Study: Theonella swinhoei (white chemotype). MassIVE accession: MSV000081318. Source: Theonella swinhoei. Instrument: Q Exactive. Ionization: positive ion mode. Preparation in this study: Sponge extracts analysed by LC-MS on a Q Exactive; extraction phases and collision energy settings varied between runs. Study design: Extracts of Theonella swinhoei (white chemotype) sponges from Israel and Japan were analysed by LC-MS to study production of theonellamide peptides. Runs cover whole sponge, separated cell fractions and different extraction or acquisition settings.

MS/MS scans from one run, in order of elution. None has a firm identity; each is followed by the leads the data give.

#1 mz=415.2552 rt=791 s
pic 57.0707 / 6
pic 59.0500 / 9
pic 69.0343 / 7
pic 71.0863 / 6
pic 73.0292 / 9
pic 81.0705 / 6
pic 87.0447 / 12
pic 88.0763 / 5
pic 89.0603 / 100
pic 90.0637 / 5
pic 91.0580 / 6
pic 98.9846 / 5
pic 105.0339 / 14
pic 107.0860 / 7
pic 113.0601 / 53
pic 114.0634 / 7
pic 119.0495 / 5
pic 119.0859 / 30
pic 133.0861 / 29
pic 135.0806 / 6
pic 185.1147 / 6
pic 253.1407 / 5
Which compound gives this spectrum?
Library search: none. No confident formula. Fragments with one fitting formula: 135.0806 C9H11O+, 133.0861 C6H13O3+, 119.0859 C9H11+, 113.0601 C6H9O2+, 107.0860 C8H11+, 89.0603 C4H9O2+, 88.0763 C4H10NO+, 87.0447 C4H7O2+, 81.0705 C6H9+, 73.0292 C3H5O2+, 71.0863 C5H11+, 69.0343 C4H5O+, 59.0500 C3H7O+, 57.0707 C4H9+. Often a marker: 133.0861 (polyethylene glycol unit), 89.0603 (polyethylene glycol unit); isomers are possible.

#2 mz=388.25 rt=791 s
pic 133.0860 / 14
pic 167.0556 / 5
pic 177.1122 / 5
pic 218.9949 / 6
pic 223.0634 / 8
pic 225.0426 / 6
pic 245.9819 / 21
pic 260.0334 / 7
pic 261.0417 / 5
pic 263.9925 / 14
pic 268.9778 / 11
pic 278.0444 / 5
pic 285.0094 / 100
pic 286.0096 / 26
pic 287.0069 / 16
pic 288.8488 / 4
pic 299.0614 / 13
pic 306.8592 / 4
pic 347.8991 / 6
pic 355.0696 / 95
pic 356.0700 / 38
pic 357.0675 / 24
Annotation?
Reads as siloxane background ion.

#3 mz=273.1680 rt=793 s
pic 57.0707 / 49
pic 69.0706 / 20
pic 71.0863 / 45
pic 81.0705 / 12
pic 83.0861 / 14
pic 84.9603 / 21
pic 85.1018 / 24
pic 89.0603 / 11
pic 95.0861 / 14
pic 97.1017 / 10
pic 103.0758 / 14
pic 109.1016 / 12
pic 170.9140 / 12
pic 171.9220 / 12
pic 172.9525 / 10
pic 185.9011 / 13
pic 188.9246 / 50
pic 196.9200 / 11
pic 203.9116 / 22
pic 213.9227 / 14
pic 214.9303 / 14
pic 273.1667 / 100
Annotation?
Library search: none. No confident formula. Fragments with one fitting formula: 109.1016 C8H13+, 103.0758 C5H11O2+, 97.1017 C7H13+, 95.0861 C7H11+, 89.0603 C4H9O2+, 85.1018 C6H13+, 83.0861 C6H11+, 81.0705 C6H9+, 71.0863 C5H11+, 69.0706 C5H9+, 57.0707 C4H9+. Often a marker: 89.0603 (polyethylene glycol unit); isomers are possible.

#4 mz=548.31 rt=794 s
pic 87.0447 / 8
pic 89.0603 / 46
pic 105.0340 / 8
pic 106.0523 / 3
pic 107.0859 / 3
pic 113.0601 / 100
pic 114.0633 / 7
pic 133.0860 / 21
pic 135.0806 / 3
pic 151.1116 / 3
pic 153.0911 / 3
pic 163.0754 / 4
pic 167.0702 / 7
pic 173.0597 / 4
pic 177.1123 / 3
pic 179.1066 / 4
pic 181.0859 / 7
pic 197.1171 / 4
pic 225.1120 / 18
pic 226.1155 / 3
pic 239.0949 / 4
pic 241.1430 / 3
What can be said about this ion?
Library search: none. No confident formula. Fragments with one fitting formula: 113.0601 C6H9O2+, 89.0603 C4H9O2+, 87.0447 C4H7O2+. Often a marker: 89.0603 (polyethylene glycol unit); isomers are possible.

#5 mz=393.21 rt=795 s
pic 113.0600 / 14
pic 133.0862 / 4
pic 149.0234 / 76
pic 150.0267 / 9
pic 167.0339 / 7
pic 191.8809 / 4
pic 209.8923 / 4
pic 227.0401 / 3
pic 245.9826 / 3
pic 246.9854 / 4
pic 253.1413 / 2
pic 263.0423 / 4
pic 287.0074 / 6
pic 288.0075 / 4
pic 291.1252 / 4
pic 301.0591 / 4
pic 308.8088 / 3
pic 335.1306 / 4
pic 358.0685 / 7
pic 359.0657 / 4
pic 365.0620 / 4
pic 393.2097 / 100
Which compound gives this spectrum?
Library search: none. No confident formula. Fragments with one fitting formula: 133.0862 C6H13O3+, 113.0600 C6H9O2+.

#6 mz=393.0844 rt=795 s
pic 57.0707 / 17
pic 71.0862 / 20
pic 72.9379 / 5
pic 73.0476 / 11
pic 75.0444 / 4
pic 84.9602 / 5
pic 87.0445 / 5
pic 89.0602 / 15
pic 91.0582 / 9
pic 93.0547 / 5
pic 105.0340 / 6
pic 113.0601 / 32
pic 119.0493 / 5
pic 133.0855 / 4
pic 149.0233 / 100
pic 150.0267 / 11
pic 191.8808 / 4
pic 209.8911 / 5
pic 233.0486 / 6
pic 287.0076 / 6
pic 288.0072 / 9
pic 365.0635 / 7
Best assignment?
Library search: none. No confident formula. Fragments with one fitting formula: 113.0601 C6H9O2+, 89.0602 C4H9O2+, 71.0862 C5H11+, 57.0707 C4H9+. Often a marker: 89.0602 (polyethylene glycol unit); isomers are possible.

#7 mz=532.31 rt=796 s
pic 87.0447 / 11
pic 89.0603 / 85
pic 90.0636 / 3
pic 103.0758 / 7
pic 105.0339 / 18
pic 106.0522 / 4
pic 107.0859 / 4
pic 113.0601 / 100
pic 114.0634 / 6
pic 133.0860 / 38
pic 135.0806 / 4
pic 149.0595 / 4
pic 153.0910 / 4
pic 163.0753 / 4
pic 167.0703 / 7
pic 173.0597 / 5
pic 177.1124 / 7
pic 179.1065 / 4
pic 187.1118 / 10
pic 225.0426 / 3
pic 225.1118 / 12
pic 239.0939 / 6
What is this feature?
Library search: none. No confident formula. Fragments with one fitting formula: 113.0601 C6H9O2+, 103.0758 C5H11O2+, 89.0603 C4H9O2+, 87.0447 C4H7O2+. Often a marker: 89.0603 (polyethylene glycol unit); isomers are possible.

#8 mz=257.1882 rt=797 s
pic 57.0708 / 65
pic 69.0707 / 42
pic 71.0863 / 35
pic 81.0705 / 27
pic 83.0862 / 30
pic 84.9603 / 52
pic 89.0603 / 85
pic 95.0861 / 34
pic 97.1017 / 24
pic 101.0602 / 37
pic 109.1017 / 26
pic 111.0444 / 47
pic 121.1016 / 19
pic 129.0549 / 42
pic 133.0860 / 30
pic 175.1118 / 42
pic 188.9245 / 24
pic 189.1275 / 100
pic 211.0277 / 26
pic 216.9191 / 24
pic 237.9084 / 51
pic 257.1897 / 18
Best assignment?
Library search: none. No confident formula. Fragments with one fitting formula: 129.0549 C6H9O3+, 121.1016 C9H13+, 111.0444 C6H7O2+, 109.1017 C8H13+, 101.0602 C5H9O2+, 97.1017 C7H13+, 95.0861 C7H11+, 89.0603 C4H9O2+, 83.0862 C6H11+, 81.0705 C6H9+, 71.0863 C5H11+, 69.0707 C5H9+. Often a marker: 89.0603 (polyethylene glycol unit); isomers are possible.

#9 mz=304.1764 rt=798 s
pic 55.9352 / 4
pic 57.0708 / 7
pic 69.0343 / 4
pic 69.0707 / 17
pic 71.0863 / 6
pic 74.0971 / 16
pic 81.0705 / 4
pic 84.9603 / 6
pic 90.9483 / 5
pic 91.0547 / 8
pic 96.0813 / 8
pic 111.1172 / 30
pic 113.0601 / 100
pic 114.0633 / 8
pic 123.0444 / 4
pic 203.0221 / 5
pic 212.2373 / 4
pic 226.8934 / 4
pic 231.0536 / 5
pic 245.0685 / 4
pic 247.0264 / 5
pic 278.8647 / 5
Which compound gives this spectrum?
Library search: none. No confident formula. Fragments with one fitting formula: 113.0601 C6H9O2+, 111.1172 C8H15+, 96.0813 C6H10N+, 91.0547 C7H7+, 74.0971 C4H12N+, 71.0863 C5H11+, 69.0707 C5H9+.

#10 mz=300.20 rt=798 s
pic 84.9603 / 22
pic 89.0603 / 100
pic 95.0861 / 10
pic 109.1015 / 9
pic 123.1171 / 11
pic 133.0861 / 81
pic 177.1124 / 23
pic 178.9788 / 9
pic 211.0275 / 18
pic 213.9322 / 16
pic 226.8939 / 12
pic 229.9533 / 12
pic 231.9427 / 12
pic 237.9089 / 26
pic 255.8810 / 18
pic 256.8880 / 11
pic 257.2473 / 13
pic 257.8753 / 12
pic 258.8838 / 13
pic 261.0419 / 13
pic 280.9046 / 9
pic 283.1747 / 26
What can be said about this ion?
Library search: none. No confident formula. Fragments with one fitting formula: 123.1171 C9H15+, 109.1015 C8H13+, 95.0861 C7H11+, 89.0603 C4H9O2+. Often a marker: 89.0603 (polyethylene glycol unit); isomers are possible.

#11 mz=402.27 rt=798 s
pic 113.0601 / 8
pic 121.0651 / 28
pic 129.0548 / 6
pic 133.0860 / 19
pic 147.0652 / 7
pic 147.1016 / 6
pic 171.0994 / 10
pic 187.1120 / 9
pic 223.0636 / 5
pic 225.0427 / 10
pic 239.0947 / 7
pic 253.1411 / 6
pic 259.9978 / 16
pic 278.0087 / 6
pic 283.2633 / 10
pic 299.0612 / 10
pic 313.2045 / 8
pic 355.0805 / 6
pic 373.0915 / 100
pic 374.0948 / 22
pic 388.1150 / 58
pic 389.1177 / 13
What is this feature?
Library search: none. No confident formula. Fragments with one fitting formula: 129.0548 C6H9O3+, 121.0651 C8H9O+, 113.0601 C6H9O2+.

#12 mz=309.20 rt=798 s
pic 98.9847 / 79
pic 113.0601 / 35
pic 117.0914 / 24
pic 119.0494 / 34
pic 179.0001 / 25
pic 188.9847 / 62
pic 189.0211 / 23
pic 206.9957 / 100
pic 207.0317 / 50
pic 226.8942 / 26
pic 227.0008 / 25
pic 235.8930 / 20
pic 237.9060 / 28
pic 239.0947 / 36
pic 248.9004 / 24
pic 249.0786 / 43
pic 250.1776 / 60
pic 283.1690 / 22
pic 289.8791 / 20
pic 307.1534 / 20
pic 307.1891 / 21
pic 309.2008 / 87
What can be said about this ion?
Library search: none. No confident formula.

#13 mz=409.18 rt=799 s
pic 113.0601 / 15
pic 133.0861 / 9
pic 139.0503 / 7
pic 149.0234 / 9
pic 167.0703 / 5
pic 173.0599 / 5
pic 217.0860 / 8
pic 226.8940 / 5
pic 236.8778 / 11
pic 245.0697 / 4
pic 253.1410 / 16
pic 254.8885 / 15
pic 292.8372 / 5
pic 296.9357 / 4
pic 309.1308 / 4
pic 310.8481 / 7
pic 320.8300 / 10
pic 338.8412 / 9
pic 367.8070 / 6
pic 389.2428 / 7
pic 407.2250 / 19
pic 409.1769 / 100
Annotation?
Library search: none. No confident formula. Fragments with one fitting formula: 139.0503 C6H7N2O2+, 133.0861 C6H13O3+, 113.0601 C6H9O2+. Often a marker: 133.0861 (polyethylene glycol unit); isomers are possible.

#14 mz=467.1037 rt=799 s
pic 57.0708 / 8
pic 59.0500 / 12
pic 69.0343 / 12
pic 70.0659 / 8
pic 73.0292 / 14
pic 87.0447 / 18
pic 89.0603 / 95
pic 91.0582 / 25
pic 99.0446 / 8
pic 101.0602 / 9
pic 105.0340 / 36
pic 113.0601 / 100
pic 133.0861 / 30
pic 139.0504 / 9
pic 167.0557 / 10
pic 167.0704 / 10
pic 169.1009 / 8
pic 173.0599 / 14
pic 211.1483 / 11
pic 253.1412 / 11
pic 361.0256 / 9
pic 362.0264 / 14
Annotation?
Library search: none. No confident formula. Fragments with one fitting formula: 139.0504 C6H7N2O2+, 133.0861 C6H13O3+, 113.0601 C6H9O2+, 101.0602 C5H9O2+, 99.0446 C5H7O2+, 89.0603 C4H9O2+, 87.0447 C4H7O2+, 73.0292 C3H5O2+, 70.0659 C4H8N+, 69.0343 C4H5O+, 59.0500 C3H7O+. Often a marker: 133.0861 (polyethylene glycol unit), 89.0603 (polyethylene glycol unit); isomers are possible.

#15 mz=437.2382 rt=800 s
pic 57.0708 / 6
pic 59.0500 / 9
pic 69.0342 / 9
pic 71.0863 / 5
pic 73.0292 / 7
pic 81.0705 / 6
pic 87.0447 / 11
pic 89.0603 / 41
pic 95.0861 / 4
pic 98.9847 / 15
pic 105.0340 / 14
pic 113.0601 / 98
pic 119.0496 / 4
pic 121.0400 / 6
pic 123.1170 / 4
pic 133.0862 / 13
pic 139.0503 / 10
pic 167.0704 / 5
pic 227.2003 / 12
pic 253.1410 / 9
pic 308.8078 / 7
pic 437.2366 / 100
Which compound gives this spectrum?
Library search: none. No confident formula. Fragments with one fitting formula: 139.0503 C6H7N2O2+, 133.0862 C6H13O3+, 113.0601 C6H9O2+, 89.0603 C4H9O2+, 87.0447 C4H7O2+, 81.0705 C6H9+, 73.0292 C3H5O2+, 69.0342 C4H5O+. Often a marker: 89.0603 (polyethylene glycol unit); isomers are possible.
